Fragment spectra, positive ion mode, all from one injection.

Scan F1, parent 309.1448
	309.145 ... 100 (precursor)
	291.133 ... 76 (C15H19N2O4+)
	292.136 ... 15
	99.081 ... 4 (C6H11O+)
	307.154 ... 4
	265.960 ... 3
Best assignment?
Likely formula C15H20N2O5 ([M+H]+, ion C15H21N2O5+). Eluted at 192 s.

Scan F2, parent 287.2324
	184.170 ... 100 (C11H22NO+)
	287.232 ... 24 (precursor)
	185.174 ... 14
Best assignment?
[M+H]+ of C15H30N2O3, probably carboxymethyl-dimethyl-[3-(octanoylamino)propyl]azanium, CCCCCCCC(=O)NCCC[N+](C)(C)CC(=O)[O-]. Eluted at 192 s.
Ranked candidates for C15H30N2O3 [M+H]+: carboxymethyl-dimethyl-[3-(octanoylamino)propyl]azanium, CCCCCCCC(=O)NCCC[N+](C)(C)CC(=O)[O-]: 80% | something else: 20%

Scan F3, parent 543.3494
	359.229 ... 100 (C16H31N4O5+)
	181.051 ... 97
	543.346 ... 96 (precursor)
	185.081 ... 64
	182.055 ... 55
	89.057 ... 51
	305.157 ... 50
	246.145 ... 48 (C10H20N3O4+)
	185.123 ... 38
	343.102 ... 35
	157.136 ... 35
	177.108 ... 35
	412.258 ... 30
	228.135 ... 29
	248.921 ... 29
	131.072 ... 27
	133.086 ... 27
	229.918 ... 27
What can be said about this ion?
Best ion formula, uncertain: C25H47N6O7+. This scan alone may not settle the call. Eluted at 192 s.

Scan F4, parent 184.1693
	184.169 ... 100 (precursor)
	156.137 ... 16 (C9H18NO+)
	153.057 ... 2
	165.130 ... 2
	127.112 ... 2 (C8H15O+)
	178.995 ... 1
	159.961 ... 1
	170.061 ... 1
	121.100 ... 1 (C9H13+)
	97.969 ... 1
	154.988 ... 1
Identity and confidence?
Likely formula C11H21NO ([M+H]+, ion C11H22NO+). This scan alone may not settle the call. Eluted at 193 s.
Ranked candidates for C11H21NO [M+H]+: N-cyclopropyloctanamide, CCCCCCCC(=O)NC1CC1: 11% | something else: 89%

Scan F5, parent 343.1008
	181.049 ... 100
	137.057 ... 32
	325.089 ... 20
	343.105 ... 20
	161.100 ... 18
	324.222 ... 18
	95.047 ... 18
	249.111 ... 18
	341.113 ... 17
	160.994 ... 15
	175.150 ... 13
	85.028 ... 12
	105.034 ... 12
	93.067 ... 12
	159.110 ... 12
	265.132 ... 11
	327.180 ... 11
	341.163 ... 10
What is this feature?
Likely formula C15H18O9 ([M+H]+, ion C15H19O9+). Eluted at 194 s.

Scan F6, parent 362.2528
	326.233 ... 100 (C18H32NO4+)
	327.234 ... 17
	308.225 ... 17
	233.193 ... 13
	344.244 ... 9 (C18H34NO5+)
	91.055 ... 8 (C7H7+)
	234.192 ... 8
	251.197 ... 7
	163.107 ... 6
	197.168 ... 5
	198.092 ... 5
	215.181 ... 5
	173.086 ... 5
	346.244 ... 5
	217.108 ... 4 (C10H17O5+)
	181.051 ... 4 (C9H9O4+)
	309.203 ... 4
	243.193 ... 4 (C14H27O3+)
Which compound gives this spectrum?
Best ion formula, uncertain: C18H36NO6+. Eluted at 195 s.

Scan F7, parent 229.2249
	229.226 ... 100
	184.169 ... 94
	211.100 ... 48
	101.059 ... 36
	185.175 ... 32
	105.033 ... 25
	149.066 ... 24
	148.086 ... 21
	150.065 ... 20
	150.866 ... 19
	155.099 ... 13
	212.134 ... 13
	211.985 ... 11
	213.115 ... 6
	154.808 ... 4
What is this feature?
Best ion formula, uncertain: C13H29N2O+. This scan alone may not settle the call. Eluted at 195 s.

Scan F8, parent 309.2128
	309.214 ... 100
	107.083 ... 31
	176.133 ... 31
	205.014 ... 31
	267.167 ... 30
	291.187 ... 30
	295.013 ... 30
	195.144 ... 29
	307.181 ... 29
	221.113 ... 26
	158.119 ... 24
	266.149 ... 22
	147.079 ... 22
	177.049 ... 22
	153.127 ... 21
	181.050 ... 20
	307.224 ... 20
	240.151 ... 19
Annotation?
Best ion formula, uncertain: C15H30N2NaO3+. This scan alone may not settle the call. Eluted at 195 s.

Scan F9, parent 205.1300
	205.131 ... 100 (precursor)
	178.121 ... 18 (C9H17NNaO+)
	187.096 ... 4
	196.126 ... 3
What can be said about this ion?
Best ion formula, uncertain: C10H18N2NaO+. This scan alone may not settle the call. Eluted at 196 s.

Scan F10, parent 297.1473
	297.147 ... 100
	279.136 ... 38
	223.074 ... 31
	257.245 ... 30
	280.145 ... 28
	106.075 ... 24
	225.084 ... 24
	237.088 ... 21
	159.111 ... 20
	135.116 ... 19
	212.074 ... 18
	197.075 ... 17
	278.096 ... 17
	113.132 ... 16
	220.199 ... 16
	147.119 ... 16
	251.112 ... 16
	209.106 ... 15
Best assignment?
The ion is C19H21O3+. This scan alone may not settle the call. Some main peaks are unassigned, so the spectrum may be mixed. Eluted at 198 s.

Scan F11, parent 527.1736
	181.050 ... 100 (C9H9O4+)
	225.162 ... 13 (C17H21+)
	525.296 ... 12
	290.175 ... 11
	189.100 ... 11
	293.099 ... 11
	525.192 ... 11
	342.916 ... 10
	283.083 ... 10
	511.252 ... 10
	222.095 ... 10
	155.063 ... 9
	253.112 ... 9
	241.136 ... 9
	275.089 ... 9 (C15H15O5+)
	157.132 ... 8
	325.080 ... 8
	185.084 ... 8
What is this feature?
Likely formula C24H30O13 ([M+H]+, ion C24H31O13+). This scan alone may not settle the call. Eluted at 198 s.
Ranked candidates for C24H30O13 [M+H]+: COc1cc(C(=O)OCC2OC(Oc3cc(OC)c(OC)c(OC)c3)C(O)C(O)C2O)cc(OC)c1O: 16% | something else: 84%

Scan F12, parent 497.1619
	185.082 ... 100
	151.039 ... 73 (C8H7O3+)
	169.050 ... 54 (C8H9O4+)
	313.093 ... 28 (C14H17O8+)
	295.082 ... 27 (C14H15O7+)
	211.057 ... 17
	181.085 ... 13 (C10H13O3+)
	152.040 ... 13
	167.069 ... 12 (C9H11O3+)
	114.058 ... 12
	147.112 ... 12
	177.093 ... 11
	101.069 ... 11
	269.129 ... 11
	177.110 ... 10
	251.104 ... 10
	275.132 ... 10
	373.223 ... 9
Which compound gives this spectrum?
Best ion formula, uncertain: C23H29O12+. Eluted at 199 s.

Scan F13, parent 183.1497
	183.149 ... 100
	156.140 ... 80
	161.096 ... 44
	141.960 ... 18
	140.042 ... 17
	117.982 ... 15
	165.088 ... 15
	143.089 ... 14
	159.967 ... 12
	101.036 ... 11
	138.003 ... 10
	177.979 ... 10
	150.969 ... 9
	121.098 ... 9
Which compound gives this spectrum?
The ion is C10H19N2O+. This scan alone may not settle the call. Some main peaks are unassigned, so the spectrum may be mixed. Eluted at 200 s.

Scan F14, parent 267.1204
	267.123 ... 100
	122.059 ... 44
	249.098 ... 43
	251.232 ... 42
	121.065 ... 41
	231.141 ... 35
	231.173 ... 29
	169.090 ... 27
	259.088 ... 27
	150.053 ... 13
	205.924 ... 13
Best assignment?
Best ion formula, uncertain: C12H20NaO5+. This ion alone may not settle the call. Eluted at 201 s.

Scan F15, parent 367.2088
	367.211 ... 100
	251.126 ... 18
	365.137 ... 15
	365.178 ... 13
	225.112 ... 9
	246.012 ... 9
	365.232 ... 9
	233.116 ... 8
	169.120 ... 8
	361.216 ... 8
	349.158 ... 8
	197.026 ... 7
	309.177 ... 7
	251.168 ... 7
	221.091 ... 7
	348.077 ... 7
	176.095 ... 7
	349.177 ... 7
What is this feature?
Best ion formula, uncertain: C18H32NaO6+. This scan alone may not settle the call. Eluted at 202 s.

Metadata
Source: Homo sapiens
Mass spectrometer: maXis
Preparation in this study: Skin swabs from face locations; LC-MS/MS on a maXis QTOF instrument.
Material: facial skin swab
Time: day 14, 0 hours after use
Treatment: Colgate facial cleanser
Project: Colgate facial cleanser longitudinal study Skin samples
